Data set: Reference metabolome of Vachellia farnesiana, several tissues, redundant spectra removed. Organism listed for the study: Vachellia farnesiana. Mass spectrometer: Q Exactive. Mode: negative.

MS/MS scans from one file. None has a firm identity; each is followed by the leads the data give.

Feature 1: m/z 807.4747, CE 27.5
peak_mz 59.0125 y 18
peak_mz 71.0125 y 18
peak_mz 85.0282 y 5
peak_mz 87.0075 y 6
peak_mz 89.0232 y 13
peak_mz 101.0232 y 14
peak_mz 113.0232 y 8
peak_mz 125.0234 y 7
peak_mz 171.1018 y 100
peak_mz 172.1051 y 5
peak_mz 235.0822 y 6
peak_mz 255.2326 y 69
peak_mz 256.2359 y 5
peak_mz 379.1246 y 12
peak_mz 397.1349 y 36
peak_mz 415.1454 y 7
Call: C40H71O16-; most likely C40H72O16 as [M-H]-. No structure assigned.

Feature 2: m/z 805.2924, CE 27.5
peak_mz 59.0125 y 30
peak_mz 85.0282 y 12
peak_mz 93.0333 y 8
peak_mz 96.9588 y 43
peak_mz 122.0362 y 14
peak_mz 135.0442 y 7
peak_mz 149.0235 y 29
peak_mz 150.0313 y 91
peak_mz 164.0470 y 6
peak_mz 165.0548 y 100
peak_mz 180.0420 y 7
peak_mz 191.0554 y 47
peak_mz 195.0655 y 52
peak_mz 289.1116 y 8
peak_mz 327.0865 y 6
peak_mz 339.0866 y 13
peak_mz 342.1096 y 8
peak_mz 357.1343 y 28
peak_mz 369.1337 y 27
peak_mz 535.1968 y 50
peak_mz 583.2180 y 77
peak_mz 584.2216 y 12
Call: By mass alone: 150.0313 C6H4N3O2-, 122.0362 C5H4N3O-.

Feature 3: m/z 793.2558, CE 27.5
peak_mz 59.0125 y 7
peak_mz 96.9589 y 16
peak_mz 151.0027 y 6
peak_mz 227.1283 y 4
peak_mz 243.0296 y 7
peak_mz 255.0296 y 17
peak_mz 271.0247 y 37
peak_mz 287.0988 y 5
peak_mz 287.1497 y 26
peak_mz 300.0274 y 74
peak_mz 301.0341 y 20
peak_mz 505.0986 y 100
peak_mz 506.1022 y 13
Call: Best ion formula, uncertain: C37H45O19-. Class: Flavonoids.
Annotated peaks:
227.1283 C12H19O4-
243.0296 C13H7O5-
287.0988 C9H19O10-
287.1497 C14H23O6-
300.0274 C15H8O7-•
505.0986 C23H21O13-

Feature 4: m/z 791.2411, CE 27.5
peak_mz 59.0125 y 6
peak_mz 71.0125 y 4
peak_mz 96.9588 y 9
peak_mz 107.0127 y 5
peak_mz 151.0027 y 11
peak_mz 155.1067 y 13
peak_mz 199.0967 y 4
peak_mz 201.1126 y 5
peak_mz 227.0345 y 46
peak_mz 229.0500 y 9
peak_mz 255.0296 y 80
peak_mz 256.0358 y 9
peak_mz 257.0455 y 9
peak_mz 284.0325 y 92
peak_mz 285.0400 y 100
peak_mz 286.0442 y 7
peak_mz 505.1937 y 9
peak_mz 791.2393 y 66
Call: Best ion formula, uncertain: C37H43O19-.
Annotated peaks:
201.1126 C10H17O4-
227.0345 C13H7O4-
229.0500 C13H9O4-
257.0455 C14H9O5-
284.0325 C15H8O6-•
285.0400 C15H9O6-
505.1937 C22H33O13-
791.2393 C37H43O19- precursor

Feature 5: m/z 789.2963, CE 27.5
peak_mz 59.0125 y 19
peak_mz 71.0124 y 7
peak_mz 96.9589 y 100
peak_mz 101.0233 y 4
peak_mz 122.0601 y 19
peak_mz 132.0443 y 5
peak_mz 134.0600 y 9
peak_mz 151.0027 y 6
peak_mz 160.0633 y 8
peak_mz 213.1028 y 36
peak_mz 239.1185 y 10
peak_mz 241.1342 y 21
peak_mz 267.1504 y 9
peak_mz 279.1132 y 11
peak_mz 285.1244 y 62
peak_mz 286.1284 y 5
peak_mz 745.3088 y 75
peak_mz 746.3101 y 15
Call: Neutral losses: CO2 to 745.3088. By mass alone: 160.0633 C7H6N5-.

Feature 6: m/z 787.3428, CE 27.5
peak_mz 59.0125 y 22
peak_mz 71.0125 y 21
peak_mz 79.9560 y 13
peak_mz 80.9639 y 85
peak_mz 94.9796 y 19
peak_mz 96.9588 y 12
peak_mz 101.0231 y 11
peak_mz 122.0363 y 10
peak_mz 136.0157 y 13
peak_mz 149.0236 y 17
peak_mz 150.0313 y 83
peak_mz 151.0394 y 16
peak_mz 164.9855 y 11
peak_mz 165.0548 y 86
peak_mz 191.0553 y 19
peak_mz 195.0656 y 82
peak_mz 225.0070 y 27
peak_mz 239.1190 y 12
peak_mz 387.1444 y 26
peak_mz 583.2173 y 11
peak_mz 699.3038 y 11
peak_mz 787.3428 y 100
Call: By mass alone: 150.0313 C6H4N3O2-, 122.0363 C5H4N3O-.

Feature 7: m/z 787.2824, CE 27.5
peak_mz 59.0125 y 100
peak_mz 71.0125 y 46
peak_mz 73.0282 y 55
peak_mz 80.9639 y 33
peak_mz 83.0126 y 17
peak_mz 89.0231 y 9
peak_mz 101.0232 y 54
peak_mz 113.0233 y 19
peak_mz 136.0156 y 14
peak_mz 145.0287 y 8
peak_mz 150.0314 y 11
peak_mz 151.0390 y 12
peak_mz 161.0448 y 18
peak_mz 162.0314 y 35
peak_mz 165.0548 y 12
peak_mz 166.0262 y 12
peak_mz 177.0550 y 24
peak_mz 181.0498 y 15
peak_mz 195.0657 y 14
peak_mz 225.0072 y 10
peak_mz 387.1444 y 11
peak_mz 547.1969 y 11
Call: By mass alone: 166.0262 C6H4N3O3-, 150.0314 C6H4N3O2-.

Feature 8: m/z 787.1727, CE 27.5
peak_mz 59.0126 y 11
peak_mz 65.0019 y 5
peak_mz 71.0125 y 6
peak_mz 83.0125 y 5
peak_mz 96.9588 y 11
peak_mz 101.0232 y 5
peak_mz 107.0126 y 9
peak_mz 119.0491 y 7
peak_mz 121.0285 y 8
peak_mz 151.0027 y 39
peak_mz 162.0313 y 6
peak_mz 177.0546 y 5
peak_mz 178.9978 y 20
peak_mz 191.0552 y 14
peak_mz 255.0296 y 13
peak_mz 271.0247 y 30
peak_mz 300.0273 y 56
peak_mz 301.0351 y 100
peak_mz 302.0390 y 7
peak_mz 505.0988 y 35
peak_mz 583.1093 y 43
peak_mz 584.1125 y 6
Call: C36H35O20-; most likely C36H36O20 as [M-H]-. No structure assigned. Class: Flavonoids.
Annotated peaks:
300.0273 C15H8O7-•
301.0351 C15H9O7-
505.0988 C23H21O13-
583.1093 C28H23O14-

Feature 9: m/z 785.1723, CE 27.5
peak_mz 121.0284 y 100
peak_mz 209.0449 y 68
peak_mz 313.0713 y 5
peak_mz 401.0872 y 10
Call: Best ion formula, uncertain: C40H33O17-.

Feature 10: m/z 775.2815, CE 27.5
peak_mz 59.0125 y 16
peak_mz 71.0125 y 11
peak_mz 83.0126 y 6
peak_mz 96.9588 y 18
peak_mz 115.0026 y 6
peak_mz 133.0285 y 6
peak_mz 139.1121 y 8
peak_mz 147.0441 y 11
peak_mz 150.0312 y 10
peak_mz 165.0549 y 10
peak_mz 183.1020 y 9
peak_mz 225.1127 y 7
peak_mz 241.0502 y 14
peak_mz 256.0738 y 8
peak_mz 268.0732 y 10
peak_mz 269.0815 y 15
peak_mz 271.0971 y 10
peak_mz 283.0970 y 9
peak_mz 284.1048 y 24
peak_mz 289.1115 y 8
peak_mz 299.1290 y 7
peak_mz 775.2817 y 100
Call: By mass alone: 150.0312 C6H4N3O2-.

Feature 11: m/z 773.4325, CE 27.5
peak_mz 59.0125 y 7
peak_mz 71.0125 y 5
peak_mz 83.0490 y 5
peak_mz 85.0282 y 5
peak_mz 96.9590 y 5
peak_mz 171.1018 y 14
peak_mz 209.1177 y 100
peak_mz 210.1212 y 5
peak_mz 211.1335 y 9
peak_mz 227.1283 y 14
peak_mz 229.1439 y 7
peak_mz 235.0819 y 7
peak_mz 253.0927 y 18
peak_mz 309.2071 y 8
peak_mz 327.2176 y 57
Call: Best ion formula, uncertain: C39H65O15-.
Annotated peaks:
209.1177 C12H17O3-
211.1335 C12H19O3-
227.1283 C12H19O4-
229.1439 C12H21O4-
235.0819 C9H15O7-
253.0927 C9H17O8-
309.2071 C18H29O4-
327.2176 C18H31O5-

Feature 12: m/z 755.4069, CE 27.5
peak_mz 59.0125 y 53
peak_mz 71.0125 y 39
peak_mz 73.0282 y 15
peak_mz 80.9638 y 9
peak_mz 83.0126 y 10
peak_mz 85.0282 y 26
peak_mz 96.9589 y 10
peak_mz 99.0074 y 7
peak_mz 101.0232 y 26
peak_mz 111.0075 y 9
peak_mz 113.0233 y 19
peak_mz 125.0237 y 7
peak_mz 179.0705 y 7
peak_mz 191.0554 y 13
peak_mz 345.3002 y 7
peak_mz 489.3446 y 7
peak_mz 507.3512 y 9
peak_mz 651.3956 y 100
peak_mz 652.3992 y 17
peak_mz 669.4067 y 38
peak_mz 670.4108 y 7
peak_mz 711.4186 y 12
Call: Neutral losses: CO2 to 711.4186, C3H2O3 to 669.4067.

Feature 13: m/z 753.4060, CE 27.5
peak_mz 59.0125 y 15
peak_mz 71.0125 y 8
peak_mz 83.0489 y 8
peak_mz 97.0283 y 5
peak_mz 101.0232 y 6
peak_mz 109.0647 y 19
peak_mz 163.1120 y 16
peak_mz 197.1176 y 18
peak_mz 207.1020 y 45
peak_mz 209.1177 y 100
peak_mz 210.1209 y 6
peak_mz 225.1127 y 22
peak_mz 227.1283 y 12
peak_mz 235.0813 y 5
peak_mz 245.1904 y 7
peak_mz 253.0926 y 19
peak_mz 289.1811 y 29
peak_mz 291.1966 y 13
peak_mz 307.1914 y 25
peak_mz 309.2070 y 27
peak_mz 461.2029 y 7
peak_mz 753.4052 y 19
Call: C39H61O14-; most likely C39H62O14 as [M-H]-. No structure assigned.
Annotated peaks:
163.1120 C11H15O-
197.1176 C11H17O3-
207.1020 C12H15O3-
209.1177 C12H17O3-
225.1127 C12H17O4-
227.1283 C12H19O4-
245.1904 C17H25O-
253.0926 C9H17O8-
289.1811 C18H25O3-
291.1966 C18H27O3-
307.1914 C18H27O4-
309.2070 C18H29O4-
461.2029 C21H33O11-
753.4052 C39H61O14- precursor

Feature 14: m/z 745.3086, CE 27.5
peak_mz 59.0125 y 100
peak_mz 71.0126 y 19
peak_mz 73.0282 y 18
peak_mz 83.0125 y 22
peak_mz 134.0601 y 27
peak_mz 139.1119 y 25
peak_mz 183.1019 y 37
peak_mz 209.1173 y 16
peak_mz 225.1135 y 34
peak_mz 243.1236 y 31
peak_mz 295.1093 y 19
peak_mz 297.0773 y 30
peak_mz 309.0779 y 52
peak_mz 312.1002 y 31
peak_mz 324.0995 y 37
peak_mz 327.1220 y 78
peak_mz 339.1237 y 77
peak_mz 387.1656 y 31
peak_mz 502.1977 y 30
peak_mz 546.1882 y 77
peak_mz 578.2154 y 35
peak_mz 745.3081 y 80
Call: Ranked ion formulas (unconfirmed): C39H45N4O11- (100% of fragment height).

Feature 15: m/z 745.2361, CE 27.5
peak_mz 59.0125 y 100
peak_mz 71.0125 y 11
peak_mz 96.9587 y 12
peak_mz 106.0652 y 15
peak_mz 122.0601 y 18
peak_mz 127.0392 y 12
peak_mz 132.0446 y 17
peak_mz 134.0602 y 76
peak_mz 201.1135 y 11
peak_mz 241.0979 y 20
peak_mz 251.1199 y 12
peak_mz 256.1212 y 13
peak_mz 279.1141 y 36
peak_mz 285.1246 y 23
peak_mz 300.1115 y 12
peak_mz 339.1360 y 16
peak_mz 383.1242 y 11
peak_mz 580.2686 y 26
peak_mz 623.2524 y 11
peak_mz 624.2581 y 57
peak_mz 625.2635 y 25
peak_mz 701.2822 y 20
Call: Ranked ion formulas (unconfirmed): C37H37N4O13- (82% of fragment height).

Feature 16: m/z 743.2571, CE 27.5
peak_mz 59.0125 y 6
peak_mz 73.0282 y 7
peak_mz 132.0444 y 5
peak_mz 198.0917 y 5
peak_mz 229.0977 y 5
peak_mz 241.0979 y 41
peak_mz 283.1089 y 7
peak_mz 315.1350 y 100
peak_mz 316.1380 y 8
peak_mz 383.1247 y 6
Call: Ranked ion formulas (unconfirmed): C39H43N4O7S2- (100% of fragment height).

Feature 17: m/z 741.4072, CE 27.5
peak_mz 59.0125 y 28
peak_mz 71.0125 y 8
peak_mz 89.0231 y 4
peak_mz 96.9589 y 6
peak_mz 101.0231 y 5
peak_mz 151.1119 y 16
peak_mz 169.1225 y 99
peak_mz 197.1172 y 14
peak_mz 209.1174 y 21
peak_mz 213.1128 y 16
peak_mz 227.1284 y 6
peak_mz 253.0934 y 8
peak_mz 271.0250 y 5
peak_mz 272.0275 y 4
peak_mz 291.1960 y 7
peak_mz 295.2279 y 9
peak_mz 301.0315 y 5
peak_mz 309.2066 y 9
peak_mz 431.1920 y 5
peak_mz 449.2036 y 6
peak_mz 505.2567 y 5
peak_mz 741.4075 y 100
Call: Ranked ion formulas (unconfirmed): C39H57N4O10- (96% of fragment height).

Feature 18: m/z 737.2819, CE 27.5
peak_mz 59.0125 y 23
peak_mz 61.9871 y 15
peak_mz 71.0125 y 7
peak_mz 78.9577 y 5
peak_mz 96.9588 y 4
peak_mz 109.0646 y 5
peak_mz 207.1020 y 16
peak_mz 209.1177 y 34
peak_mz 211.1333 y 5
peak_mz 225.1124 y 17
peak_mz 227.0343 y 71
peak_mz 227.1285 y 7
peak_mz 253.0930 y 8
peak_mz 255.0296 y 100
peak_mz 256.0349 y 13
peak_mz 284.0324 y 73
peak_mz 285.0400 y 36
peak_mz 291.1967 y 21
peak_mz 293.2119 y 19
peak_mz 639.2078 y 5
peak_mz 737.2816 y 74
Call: Ranked ion formulas (unconfirmed): C40H41N4O10- (84% of fragment height).

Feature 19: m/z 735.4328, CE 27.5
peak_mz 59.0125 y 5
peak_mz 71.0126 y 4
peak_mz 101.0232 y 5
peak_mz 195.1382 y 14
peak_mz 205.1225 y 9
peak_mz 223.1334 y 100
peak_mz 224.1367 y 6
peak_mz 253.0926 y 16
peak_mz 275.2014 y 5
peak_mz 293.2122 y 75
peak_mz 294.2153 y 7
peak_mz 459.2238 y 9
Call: Best ion formula, uncertain: C40H63O12-.
Annotated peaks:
223.1334 C13H19O3-
253.0926 C9H17O8-
275.2014 C18H27O2-
293.2122 C18H29O3-
459.2238 C22H35O10-

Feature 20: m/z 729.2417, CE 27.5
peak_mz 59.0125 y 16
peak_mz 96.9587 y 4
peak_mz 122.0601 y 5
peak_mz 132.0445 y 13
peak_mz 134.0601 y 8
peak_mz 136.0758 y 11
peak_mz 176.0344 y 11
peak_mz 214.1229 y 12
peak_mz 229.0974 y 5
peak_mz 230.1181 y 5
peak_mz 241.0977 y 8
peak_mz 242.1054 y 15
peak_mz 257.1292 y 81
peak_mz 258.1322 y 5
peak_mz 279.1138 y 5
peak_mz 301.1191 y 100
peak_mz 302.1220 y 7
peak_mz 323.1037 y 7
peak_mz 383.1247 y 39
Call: Ranked ion formulas (unconfirmed): C38H41N4O7S2- (97% of fragment height).

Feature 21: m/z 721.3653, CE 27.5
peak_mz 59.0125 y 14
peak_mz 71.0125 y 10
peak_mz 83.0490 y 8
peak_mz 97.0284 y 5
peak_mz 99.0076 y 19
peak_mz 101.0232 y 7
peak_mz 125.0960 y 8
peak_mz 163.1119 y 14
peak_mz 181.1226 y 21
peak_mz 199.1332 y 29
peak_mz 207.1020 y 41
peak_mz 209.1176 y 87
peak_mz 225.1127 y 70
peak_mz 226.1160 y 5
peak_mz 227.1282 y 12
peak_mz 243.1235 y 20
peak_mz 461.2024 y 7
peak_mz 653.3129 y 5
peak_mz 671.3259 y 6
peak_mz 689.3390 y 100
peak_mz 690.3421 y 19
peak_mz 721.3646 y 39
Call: C34H57O16-; most likely C34H58O16 as [M-H]-. No structure assigned.
Annotated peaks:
181.1226 C11H17O2-
199.1332 C11H19O3-
207.1020 C12H15O3-
209.1176 C12H17O3-
225.1127 C12H17O4-
227.1282 C12H19O4-
243.1235 C12H19O5-
461.2024 C21H33O11-
689.3390 C33H53O15- loss of CH4O
721.3646 C34H57O16- precursor

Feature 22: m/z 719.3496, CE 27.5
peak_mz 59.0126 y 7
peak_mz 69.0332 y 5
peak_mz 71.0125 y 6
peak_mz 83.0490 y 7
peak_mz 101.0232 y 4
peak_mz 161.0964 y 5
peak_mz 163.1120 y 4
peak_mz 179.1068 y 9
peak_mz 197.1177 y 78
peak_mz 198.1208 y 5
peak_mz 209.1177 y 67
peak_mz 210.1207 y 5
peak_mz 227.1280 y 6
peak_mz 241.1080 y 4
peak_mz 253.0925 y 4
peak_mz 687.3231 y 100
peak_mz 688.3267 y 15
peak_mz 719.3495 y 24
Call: Best ion formula, uncertain: C34H55O16-.
Annotated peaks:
161.0964 C11H13O-
197.1177 C11H17O3-
209.1177 C12H17O3-
241.1080 C12H17O5-
253.0925 C9H17O8-
687.3231 C33H51O15- loss of CH4O
719.3495 C34H55O16- precursor
